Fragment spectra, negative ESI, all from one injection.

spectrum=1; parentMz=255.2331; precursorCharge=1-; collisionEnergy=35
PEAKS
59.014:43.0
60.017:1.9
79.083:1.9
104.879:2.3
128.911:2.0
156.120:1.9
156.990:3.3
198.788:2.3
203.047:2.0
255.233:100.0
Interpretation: Ion formula C16H31O2-; adduct and structure open. A better scan would help confirm this. Estimated probability 0.95. It comes off at 5.9 min.
Peak assignments: 255.233 precursor; 59.014 C2H3O2- loss of C14H28
Chance of each structure for C16H32O2 [M-H]-: tetradecan-2-yl acetate, CCCCCCCCCCCCC(C)OC(C)=O, p=0.08; tetradecan-6-yl acetate, CCCCCCCCC(CCCCC)OC(C)=O, p=0.06; tetradecan-7-yl acetate, CCCCCCCC(CCCCCC)OC(C)=O, p=0.06; not listed, p=0.80

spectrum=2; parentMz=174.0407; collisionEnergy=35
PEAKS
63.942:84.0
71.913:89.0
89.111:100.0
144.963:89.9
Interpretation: Tentative composition C6H8NO5-. This ion alone may not settle the call. Much of the strong signal is not assigned to this ion. It comes off at 6.0 min.

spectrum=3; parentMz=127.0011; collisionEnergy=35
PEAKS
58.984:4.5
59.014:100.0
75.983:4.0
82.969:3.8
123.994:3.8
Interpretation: Tentative composition C3H4NaO4-. This ion alone may not settle the call. Estimated probability 0.79. It comes off at 5.9 min.
Peak assignments: 59.014 C2H3O2- loss of CHNaO2

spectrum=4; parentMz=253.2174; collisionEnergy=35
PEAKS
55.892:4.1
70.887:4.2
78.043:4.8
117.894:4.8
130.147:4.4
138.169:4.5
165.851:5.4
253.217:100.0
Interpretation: Tentative composition C16H29O2-. It comes off at 6.0 min.

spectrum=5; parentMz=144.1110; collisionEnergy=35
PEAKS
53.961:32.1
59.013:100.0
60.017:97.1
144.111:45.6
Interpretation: Ion formula C8H15O2-; adduct and structure open. The selected precursor is its M+1 isotope peak. It comes off at 5.9 min.

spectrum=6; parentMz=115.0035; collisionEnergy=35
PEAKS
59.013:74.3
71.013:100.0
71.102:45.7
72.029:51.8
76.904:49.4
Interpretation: Tentative composition C4H3O4-. Estimated probability 0.58. It comes off at 6.0 min.
Peak assignments: 71.013 C3H3O2- loss of CO2; 59.013 C2H3O2- loss of C2O2
Chance of each structure for C4H4O4 [M-H]-: Fumaric acid, O=C(O)C=CC(=O)O, p=0.26; not listed, p=0.74

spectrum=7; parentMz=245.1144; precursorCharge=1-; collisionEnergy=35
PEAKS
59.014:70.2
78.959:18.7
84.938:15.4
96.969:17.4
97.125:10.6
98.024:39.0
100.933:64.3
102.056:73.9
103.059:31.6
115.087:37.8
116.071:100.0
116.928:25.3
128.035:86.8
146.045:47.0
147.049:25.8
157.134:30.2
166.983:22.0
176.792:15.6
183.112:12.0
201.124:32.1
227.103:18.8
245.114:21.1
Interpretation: Tentatively Val-Glu, CC(C)C(N)C(=O)NC(CCC(=O)O)C(=O)O or a related isomer (C10H18N2O5, [M-H]-). Likely class: Carboxylic acids and derivatives. Estimated probability 0.61. It comes off at 6.0 min.
Peak assignments: 245.114 precursor; 227.103 C10H15N2O4- loss of H2O; 201.124 C9H17N2O3- loss of CO2; 183.112 C9H15N2O2- loss of CH2O3; 157.134 C8H17N2O- loss of C2O4; 146.045 C5H8NO4- loss of C5H9NO; 128.035 C5H6NO3- loss of C5H11NO2; 116.071 C5H10NO2- loss of C5H7NO3; 115.087 C5H11N2O- loss of C5H6O4; 102.056 C4H8NO2- loss of C6H9NO3; 98.024 C4H4NO2- loss of C6H13NO3; 59.014 C2H3O2- loss of C8H14N2O3

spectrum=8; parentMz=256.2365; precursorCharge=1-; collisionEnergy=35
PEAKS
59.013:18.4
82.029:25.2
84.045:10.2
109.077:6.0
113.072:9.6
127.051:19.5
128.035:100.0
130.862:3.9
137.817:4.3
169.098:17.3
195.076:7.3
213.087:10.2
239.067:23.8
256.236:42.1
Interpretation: Ion formula C16H31O2-; adduct and structure open. The selected precursor is its M+1 isotope peak. It comes off at 5.9 min.

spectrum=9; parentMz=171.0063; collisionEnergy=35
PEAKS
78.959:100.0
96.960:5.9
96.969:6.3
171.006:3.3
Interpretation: Tentatively Glycerol 3-phosphate, O=P(O)(O)OCC(O)CO (C3H9O6P, [M-H]-). Estimated probability 0.53. It comes off at 6.0 min.
Peak assignments: 171.006 precursor; 96.969 H2O4P- loss of C3H6O2; 78.959 O3P- loss of C3H8O3
Chance of each structure for C3H9O6P [M-H]-: Glycerol 3-phosphate, O=P(O)(O)OCC(O)CO, p=0.53; Glycerol 2-phosphate, O=P(O)(O)OC(CO)CO, p=0.23; not listed, p=0.24

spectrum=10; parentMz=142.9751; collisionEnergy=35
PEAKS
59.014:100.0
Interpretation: Tentative composition C2H4ClO5-. This ion alone may not settle the call. Estimated probability 0.79. The spectrum may be mixed. It comes off at 6.0 min.

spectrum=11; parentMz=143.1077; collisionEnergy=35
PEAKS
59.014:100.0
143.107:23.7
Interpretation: Likely formula C8H16O2 ([M-H]-, ion C8H15O2-). Estimated probability 0.80. It comes off at 6.0 min.
Peak assignments: 143.107 precursor; 59.014 C2H3O2- loss of C6H12
Chance of each structure for C8H16O2 [M-H]-: Hexyl acetate, CCCCCCOC(C)=O, p=0.25; not listed, p=0.75

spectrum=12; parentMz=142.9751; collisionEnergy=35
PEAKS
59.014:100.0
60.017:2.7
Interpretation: Tentative composition C2H4ClO5-. This ion alone may not settle the call. Estimated probability 0.77. The spectrum may be mixed. It comes off at 5.9 min.

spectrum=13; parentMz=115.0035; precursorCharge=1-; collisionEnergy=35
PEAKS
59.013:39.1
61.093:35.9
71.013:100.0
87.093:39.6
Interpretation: Tentative composition C4H3O4-. Estimated probability 0.89. It comes off at 5.9 min.
Peak assignments: 71.013 C3H3O2- loss of CO2; 59.013 C2H3O2- loss of C2O2
Chance of each structure for C4H4O4 [M-H]-: Fumaric acid, O=C(O)C=CC(=O)O, p=0.26; not listed, p=0.74

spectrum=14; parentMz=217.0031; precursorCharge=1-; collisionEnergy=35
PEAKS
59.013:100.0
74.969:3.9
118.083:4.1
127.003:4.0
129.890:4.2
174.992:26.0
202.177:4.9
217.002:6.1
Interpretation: Mass differences fit C2H2O to 174.992. It comes off at 6.0 min.

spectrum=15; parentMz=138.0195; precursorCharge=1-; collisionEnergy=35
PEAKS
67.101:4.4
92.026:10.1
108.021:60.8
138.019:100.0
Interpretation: Likely formula C6H5NO3 ([M-H]-, ion C6H4NO3-). It comes off at 6.0 min.

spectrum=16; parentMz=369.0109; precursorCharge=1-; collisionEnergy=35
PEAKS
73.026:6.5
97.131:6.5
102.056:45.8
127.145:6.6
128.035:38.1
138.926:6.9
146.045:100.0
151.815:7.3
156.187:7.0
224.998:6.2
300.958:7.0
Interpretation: Unassigned. It comes off at 6.0 min.

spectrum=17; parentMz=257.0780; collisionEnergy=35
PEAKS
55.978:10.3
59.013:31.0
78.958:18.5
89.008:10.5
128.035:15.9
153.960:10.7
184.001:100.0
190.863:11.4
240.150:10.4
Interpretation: Tentatively PyroGlu-Glu, O=C(O)CCC(NC(=O)C1CCC(=O)N1)C(=O)O or a related isomer (C10H14N2O6, [M-H]-). Likely class: Carboxylic acids and derivatives. A better scan would help confirm this. Estimated probability 0.50. It comes off at 6.0 min.
Peak assignments: 184.001 C7H4O6-•; 128.035 C5H6NO3- loss of C5H7NO3; 59.013 C2H3O2- loss of C8H10N2O4
Chance of each structure for C10H14N2O6 [M-H]-: PyroGlu-Glu, O=C(O)CCC(NC(=O)C1CCC(=O)N1)C(=O)O, p=0.30; O=C(O)CCC1N=C(O)C(CCC(=O)O)N=C1O, p=0.09; not listed, p=0.61

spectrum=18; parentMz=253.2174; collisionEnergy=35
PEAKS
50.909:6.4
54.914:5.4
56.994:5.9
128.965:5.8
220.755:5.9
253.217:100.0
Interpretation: Tentative composition C16H29O2-. It comes off at 5.9 min.

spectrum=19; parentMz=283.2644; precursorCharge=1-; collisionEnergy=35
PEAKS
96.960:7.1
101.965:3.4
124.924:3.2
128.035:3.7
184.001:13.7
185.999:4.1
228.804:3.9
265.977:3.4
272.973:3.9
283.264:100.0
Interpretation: Tentative composition C18H35O2-. It comes off at 6.0 min.

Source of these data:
Species: Vibrio cholerae
Instrument: Thermo Fusion Orbitrap
Study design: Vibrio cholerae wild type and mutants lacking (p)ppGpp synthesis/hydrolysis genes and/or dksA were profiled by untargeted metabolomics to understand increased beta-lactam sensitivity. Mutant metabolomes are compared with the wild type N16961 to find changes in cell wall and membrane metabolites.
Material: bacterial cells
Method: hilic neg
Strain: N16961 background
This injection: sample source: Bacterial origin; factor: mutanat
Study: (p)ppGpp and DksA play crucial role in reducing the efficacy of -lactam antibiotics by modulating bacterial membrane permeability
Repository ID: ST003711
